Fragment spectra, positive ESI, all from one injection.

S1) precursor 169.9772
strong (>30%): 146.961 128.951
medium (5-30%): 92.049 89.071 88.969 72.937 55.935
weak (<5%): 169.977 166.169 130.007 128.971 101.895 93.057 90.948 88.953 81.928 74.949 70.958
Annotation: Reads as inorganic or metal-containing ion. Confidence 0.80. Elutes at 4.7 min.

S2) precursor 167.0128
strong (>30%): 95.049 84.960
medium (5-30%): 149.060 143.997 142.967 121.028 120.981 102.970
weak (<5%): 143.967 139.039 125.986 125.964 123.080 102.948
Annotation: Reads as inorganic or metal-containing ion. Confidence 0.80. Elutes at 5.5 min.

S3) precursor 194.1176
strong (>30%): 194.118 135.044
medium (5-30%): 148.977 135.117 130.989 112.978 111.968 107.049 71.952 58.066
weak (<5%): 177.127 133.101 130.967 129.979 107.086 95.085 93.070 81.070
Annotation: Likely formula C11H16NO2 ([M]+, ion C11H16NO2+). Confidence 0.79. Elutes at 5.2 min.
Ranked candidates for C11H16NO2 [M]+: (4-carboxyphenyl)methyl-trimethylazanium, C[N+](C)(C)Cc1ccc(C(=O)O)cc1 (0.48); (3-carboxyphenyl)methyl-trimethylazanium, C[N+](C)(C)Cc1cccc(C(=O)O)c1 (0.03); something else (0.49)
Assigned peaks: 194.118 = C11H16NO2+ (precursor); 135.117 = C10H15+; 135.044 = C8H7O2+; 133.101 = C10H13+; 107.049 = C7H7O+; 58.066 = C3H8N+

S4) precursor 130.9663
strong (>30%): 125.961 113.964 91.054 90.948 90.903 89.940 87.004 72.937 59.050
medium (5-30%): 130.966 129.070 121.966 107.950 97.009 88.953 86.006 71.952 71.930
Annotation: Reads as inorganic or metal-containing ion. Confidence 0.80. Elutes at 5.3 min.

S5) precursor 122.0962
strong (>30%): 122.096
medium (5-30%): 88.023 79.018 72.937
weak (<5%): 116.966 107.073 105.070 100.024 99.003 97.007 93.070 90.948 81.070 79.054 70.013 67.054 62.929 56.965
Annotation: Ion formula C8H12N+; adduct and structure open. Elutes at 4.5 min.

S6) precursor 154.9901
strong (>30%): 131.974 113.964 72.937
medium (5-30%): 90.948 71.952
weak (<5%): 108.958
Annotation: Reads as inorganic or metal-containing ion. Confidence 0.80. Elutes at 4.4 min.

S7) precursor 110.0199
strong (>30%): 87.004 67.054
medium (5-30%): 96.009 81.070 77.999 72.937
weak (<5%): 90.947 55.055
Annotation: Reads as magnesium adduct ion (MgC2H4N3O+). A better scan would help confirm this. Confidence 0.90. Elutes at 4.4 min.

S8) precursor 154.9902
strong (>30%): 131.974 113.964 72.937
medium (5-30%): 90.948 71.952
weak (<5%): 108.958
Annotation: Reads as inorganic or metal-containing ion. Confidence 0.80. Elutes at 5.6 min.

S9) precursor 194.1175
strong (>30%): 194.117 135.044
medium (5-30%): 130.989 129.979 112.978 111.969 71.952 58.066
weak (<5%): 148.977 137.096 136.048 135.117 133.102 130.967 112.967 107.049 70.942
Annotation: Likely formula C11H16NO2 ([M]+, ion C11H16NO2+). Confidence 0.81. Elutes at 5.0 min.
Ranked candidates for C11H16NO2 [M]+: (4-carboxyphenyl)methyl-trimethylazanium, C[N+](C)(C)Cc1ccc(C(=O)O)cc1 (0.48); (3-carboxyphenyl)methyl-trimethylazanium, C[N+](C)(C)Cc1cccc(C(=O)O)c1 (0.03); something else (0.49)
Assigned peaks: 194.117 = C11H16NO2+ (precursor); 135.044 = C8H7O2+; 58.066 = C3H8N+

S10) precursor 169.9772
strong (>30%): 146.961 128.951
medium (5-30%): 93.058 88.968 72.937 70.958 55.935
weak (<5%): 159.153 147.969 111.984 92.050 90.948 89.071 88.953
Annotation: Reads as inorganic or metal-containing ion. Confidence 0.80. Elutes at 5.7 min.

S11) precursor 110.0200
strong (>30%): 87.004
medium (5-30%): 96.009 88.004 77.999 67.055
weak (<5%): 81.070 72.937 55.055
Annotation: Reads as magnesium adduct ion (MgC2H4N3O+). A better scan would help confirm this. Confidence 0.90. Elutes at 4.9 min.

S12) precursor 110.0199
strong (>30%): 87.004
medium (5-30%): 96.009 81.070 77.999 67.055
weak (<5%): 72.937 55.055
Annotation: No confident match or formula. Elutes at 4.7 min.

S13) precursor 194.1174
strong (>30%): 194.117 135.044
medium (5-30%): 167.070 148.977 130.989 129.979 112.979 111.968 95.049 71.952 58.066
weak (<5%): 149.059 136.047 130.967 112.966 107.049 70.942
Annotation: Likely formula C11H16NO2 ([M]+, ion C11H16NO2+). Elutes at 5.6 min.

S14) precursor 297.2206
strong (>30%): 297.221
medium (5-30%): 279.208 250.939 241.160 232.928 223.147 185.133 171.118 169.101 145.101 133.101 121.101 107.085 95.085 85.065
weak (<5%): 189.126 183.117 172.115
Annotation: Ion formula C21H29O+; adduct and structure open. A better scan would help confirm this. Elutes at 4.8 min.

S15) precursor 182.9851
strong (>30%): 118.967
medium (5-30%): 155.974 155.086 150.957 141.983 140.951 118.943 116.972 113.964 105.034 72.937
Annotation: Reads as inorganic or metal-containing ion. Confidence 0.80. Elutes at 5.6 min.

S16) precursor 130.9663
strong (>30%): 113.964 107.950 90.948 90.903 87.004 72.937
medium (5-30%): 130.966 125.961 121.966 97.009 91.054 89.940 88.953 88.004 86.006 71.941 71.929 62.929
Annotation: Reads as inorganic or metal-containing ion. Confidence 0.80. Elutes at 5.7 min.

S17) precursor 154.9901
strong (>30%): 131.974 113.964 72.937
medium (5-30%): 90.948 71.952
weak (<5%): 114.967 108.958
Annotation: Reads as inorganic or metal-containing ion. Confidence 0.80. Elutes at 4.7 min.

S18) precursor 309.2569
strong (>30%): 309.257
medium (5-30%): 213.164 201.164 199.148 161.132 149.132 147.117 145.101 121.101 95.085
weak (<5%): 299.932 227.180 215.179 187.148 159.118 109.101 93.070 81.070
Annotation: Ion formula C23H33+; adduct and structure open. A better scan would help confirm this. Confidence 0.93. Elutes at 5.2 min.
Assigned peaks: 309.257 = C23H33+ (precursor); 227.180 = C17H23+; 215.179 = C16H23+; 213.164 = C16H21+; 201.164 = C15H21+; 199.148 = C15H19+; 187.148 = C14H19+; 161.132 = C12H17+; 159.118 = C12H15+; 149.132 = C11H17+; 147.117 = C11H15+; 145.101 = C11H13+; 121.101 = C9H13+; 109.101 = C8H13+; 95.085 = C7H11+; 93.070 = C7H9+; 81.070 = C6H9+

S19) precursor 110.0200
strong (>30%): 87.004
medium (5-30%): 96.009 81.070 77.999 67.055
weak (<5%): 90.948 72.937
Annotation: Reads as magnesium adduct ion (MgC2H4N3O+). A better scan would help confirm this. Confidence 0.90. Elutes at 5.4 min.

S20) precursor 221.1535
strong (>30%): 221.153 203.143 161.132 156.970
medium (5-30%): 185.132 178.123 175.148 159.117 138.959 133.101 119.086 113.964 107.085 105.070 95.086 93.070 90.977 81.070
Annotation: Likely formula C14H20O2 ([M+H]+, ion C14H21O2+). Confidence 0.90. Elutes at 5.4 min.
Ranked candidates for C14H20O2 [M+H]+: C=C1CCCC2(C)CC3OC(=O)CC3CC12 (0.10); something else (0.90)
Assigned peaks: 221.153 = C14H21O2+ (precursor); 203.143 = C14H19O+; 185.132 = C14H17+; 175.148 = C13H19+; 161.132 = C12H17+; 159.117 = C12H15+; 133.101 = C10H13+; 119.086 = C9H11+; 107.085 = C8H11+; 105.070 = C8H9+; 95.086 = C7H11+; 93.070 = C7H9+; 81.070 = C6H9+

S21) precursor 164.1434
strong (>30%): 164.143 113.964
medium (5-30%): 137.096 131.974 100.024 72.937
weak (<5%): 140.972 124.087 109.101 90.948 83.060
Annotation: Ion formula probably C11H18N+. Another ion of the same compound would help confirm this. Much of the strong signal is not assigned to this ion. Elutes at 5.5 min.

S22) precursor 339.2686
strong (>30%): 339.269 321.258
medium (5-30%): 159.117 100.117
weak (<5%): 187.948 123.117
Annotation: Ion formula probably C24H35O+. A better scan would help confirm this. Confidence 0.84. Elutes at 5.0 min.
Assigned peaks: 339.269 = C24H35O+ (precursor); 321.258 = C24H33+; 159.117 = C12H15+; 123.117 = C9H15+

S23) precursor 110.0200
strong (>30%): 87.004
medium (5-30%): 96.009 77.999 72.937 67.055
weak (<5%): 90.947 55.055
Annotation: Reads as magnesium adduct ion (MgC2H4N3O+). A better scan would help confirm this. Confidence 0.90. Elutes at 5.5 min.

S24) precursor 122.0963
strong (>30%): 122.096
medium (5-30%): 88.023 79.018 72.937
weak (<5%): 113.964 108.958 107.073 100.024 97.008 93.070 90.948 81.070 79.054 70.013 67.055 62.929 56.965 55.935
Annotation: Ion formula C8H12N+; adduct and structure open. A better scan would help confirm this. Elutes at 5.0 min.

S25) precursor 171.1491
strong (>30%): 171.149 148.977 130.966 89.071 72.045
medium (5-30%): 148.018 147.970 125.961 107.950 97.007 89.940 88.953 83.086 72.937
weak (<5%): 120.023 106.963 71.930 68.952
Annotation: Ion formula probably C9H19N2O+. Much of the strong signal is not assigned to this ion. Elutes at 4.3 min.

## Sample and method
Organism or sample type: Rattus
Mass spectrometer: Q Exactive
Preparation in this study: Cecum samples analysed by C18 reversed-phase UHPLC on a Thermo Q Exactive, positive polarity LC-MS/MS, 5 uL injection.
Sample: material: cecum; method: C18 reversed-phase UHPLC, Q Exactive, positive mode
Title: SEED - Rat Cecum
